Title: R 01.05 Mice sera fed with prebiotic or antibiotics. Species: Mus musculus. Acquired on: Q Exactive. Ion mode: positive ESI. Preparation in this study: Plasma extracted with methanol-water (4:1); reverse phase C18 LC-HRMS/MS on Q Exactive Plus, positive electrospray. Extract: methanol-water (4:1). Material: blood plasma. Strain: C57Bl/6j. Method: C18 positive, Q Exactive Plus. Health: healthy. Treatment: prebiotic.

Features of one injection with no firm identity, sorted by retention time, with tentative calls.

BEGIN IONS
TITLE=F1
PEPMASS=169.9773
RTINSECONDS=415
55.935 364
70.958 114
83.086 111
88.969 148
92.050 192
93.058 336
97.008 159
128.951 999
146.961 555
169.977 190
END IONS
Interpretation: Reads as inorganic or metal-containing ion.

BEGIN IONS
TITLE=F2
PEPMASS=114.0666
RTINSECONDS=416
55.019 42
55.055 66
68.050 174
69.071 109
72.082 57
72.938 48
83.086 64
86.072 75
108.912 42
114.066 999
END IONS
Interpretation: The ion is C4H8N3O+.

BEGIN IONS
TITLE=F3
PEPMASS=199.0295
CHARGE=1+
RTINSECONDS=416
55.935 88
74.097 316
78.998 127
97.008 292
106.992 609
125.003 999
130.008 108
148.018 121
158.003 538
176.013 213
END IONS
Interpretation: Formula: undetermined. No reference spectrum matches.
